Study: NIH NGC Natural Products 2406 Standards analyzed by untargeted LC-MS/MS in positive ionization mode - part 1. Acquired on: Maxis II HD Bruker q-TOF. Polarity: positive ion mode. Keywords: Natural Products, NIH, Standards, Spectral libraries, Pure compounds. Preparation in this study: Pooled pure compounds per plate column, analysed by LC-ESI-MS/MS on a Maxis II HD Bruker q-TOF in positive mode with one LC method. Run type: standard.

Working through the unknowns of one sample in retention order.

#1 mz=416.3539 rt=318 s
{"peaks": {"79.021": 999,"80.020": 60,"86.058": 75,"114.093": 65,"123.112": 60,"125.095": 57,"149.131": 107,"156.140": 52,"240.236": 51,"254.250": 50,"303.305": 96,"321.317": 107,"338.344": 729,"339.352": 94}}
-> Best ion formula, uncertain: C27H46NO2+. A better scan would help confirm this. Some main peaks are unassigned, so the spectrum may be mixed.

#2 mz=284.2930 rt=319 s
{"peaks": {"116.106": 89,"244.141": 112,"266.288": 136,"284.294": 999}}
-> Best ion formula, uncertain: C18H38NO+.

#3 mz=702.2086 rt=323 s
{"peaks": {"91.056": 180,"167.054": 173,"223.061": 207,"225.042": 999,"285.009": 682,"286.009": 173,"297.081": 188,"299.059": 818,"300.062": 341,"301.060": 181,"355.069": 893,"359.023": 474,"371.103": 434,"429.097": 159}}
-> Likely siloxane background ion.

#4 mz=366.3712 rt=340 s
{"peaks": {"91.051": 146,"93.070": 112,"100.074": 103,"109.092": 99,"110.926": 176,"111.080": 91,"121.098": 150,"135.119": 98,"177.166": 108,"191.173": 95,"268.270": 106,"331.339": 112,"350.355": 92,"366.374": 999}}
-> Best ion formula, uncertain: C24H48NO+. A better scan would help confirm this.

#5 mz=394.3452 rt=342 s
{"peaks": {"133.088": 45,"134.065": 31,"134.097": [726, "C9H12N+"],"250.164": 46,"251.161": 27,"252.169": 40,"322.250": [77, "C23H32N+ (loss of C5H12)"],"323.263": 115,"324.267": 33,"377.300": 26,"394.347": [999, "C28H44N+ (precursor)"]}}
-> Tentatively DODPA, CC(C)(C)CC(C)(C)c1ccc(Nc2ccc(C(C)(C)CC(C)(C)C)cc2)cc1 (C28H43N, [M+H]+).
Chance of each structure for C28H43N [M+H]+: DODPA, CC(C)(C)CC(C)(C)c1ccc(Nc2ccc(C(C)(C)CC(C)(C)C)cc2)cc1 (0.69); CCCCCC(C)(C)c1ccc(Nc2ccc(C(C)(C)CCCCC)cc2)cc1 (0.12); CCC(C)(C)C(C)(C)c1ccc(Nc2ccc(C(C)(C)C(C)(C)CC)cc2)cc1 (0.04); none of these (0.15)

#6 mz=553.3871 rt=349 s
{"peaks": {"225.040": 35,"263.197": [70, "C15H28NaO2+"],"285.008": 32,"299.063": 28,"313.142": [52, "C14H26NaO4S+"],"313.186": [788, "C17H29O3S+"],"314.106": 37,"314.183": 77,"315.184": 43,"473.335": 25,"553.395": [999, "C30H58NaO5S+ (precursor)"]}}
-> Best ion formula, uncertain: C30H58NaO5S+.
Chance of each structure for C30H58O5S [M+Na]+: Didodecyl 3,3'-sulphinylbispropionate, CCCCCCCCCCCCOC(=O)CC[S+]([O-])CCC(=O)OCCCCCCCCCCCC (0.37); none of these (0.63)

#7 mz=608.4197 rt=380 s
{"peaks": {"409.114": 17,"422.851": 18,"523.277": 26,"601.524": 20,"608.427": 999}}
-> Best ion formula, uncertain: C36H60NNaO3P+. Another ion of the same compound would help confirm this.

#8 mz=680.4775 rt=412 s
{"peaks": {"251.048": 61,"327.077": 145,"383.141": [273, "C22H24O4P+"],"384.142": 55,"439.205": [405, "C26H32O4P+"],"440.204": 104,"495.266": [908, "C30H40O4P+"],"496.272": 263,"551.328": [438, "C34H48O4P+"],"552.333": 99,"607.394": [733, "C38H56O4P+ (loss of C4H11N)"],"608.398": 200,"663.459": [999, "C42H64O4P+ (loss of NH3)"],"664.462": 337}}
-> Likely Tris(2,4-di-tert-butylphenyl)phosphate, CC(C)(C)c1ccc(OP(=O)(Oc2ccc(C(C)(C)C)cc2C(C)(C)C)Oc2ccc(C(C)(C)C)cc2C(C)(C)C)c(C(C)(C)C)c1 (C42H63O4P, [M+NH4]+). Likely class: Organic phosphoric acids and derivatives.
Chance of each structure for C42H63O4P [M+NH4]+: Tris(2,4-di-tert-butylphenyl)phosphate, CC(C)(C)c1ccc(OP(=O)(Oc2ccc(C(C)(C)C)cc2C(C)(C)C)Oc2ccc(C(C)(C)C)cc2C(C)(C)C)c(C(C)(C)C)c1 (0.85); none of these (0.15)

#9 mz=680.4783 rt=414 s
{"peaks": {"251.048": 120,"327.078": 155,"383.143": [359, "C22H24O4P+"],"384.141": 74,"439.206": [560, "C26H32O4P+"],"440.209": 166,"495.267": [819, "C30H40O4P+"],"496.271": 228,"551.332": [561, "C34H48O4P+"],"552.338": 141,"607.394": [622, "C38H56O4P+ (loss of C4H11N)"],"608.395": 255,"663.458": [999, "C42H64O4P+ (loss of NH3)"],"664.464": 279}}
-> Likely Tris(2,4-di-tert-butylphenyl)phosphate, CC(C)(C)c1ccc(OP(=O)(Oc2ccc(C(C)(C)C)cc2C(C)(C)C)Oc2ccc(C(C)(C)C)cc2C(C)(C)C)c(C(C)(C)C)c1 (C42H63O4P, [M+NH4]+).
Chance of each structure for C42H63O4P [M+NH4]+: Tris(2,4-di-tert-butylphenyl)phosphate, CC(C)(C)c1ccc(OP(=O)(Oc2ccc(C(C)(C)C)cc2C(C)(C)C)Oc2ccc(C(C)(C)C)cc2C(C)(C)C)c(C(C)(C)C)c1 (0.85); none of these (0.15)

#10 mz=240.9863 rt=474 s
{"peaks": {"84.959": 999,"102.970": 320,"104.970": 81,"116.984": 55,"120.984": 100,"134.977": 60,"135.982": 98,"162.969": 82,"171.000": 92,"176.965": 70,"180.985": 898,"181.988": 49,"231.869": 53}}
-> Likely inorganic or metal-containing ion.

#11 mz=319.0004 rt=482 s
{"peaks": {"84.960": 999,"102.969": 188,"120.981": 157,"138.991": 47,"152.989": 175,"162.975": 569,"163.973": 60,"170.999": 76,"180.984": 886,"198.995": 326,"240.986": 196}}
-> Likely inorganic or metal-containing ion.
